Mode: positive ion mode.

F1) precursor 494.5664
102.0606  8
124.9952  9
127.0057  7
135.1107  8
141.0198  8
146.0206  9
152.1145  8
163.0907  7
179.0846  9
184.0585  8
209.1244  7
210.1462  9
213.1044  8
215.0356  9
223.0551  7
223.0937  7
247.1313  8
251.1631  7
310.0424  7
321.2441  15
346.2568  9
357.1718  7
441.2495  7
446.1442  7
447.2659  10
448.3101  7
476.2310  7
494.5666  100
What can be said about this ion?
Ion formula probably C34H72N+. A better scan would help confirm this. Retention 8.0 min.

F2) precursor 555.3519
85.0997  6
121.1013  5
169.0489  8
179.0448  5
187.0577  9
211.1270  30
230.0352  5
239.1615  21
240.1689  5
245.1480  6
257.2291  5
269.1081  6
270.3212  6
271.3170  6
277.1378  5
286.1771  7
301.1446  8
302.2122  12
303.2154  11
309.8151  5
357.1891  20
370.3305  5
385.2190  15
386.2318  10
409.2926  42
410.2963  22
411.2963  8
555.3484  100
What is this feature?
Tentatively CCCCCCCCCC(CC(=O)O)OC(=O)CC(CCCCCCC)OC1OC(C)C(O)C(O)C1O or a related isomer (C28H52O9, [M+Na]+). A better scan would help confirm this. (p = 0.51). Retention 8.2 min.
Peak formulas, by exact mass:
- 121.1013 C9H13+
- 169.0489 C8H9O4+
- 187.0577 C6H12NaO5+
- 239.1615 C12H24NaO3+
- 301.1446 C18H21O4+
- 303.2154 C16H31O5+
- 386.2318 C20H34O7+•
- 409.2926 C22H42NaO5+
- 555.3484 C28H52NaO9+ precursor
Candidates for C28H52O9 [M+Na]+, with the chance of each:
- CCCCCCCCCC(CC(=O)O)OC(=O)CC(CCCCCCC)OC1OC(C)C(O)C(O)C1O, p=34%
- CCCCCCCCCC(CC(=O)OC(CCCCCCC)CC(=O)O)OC1OC(C)C(O)C(O)C1O, p=11%
- other, p=55%

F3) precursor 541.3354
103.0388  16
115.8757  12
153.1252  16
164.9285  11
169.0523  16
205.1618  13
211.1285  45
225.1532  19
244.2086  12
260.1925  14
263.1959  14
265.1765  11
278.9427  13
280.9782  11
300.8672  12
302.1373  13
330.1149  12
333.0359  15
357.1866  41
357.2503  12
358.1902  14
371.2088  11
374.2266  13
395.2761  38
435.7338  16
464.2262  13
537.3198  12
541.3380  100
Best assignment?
Ion formula probably C27H50NaO9+. Retention 7.9 min.

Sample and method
Organism: Pseudomonas aeruginosa
Mass spectrometer: maXis
Study design: Pseudomonas aeruginosa strains were grown as cultures with or without bicarbonate, and the agar medium was sampled at positions through its depth and width (3D sectioning) for metabolomics. The design compares several strains (PAO1, PA14, and two cystic fibrosis isolates) with and without bicarbonate, along with medium controls.
Strain: PA14
Treatment: bicarbonate
Project: Bicarbonate and Pseudomonas 3D
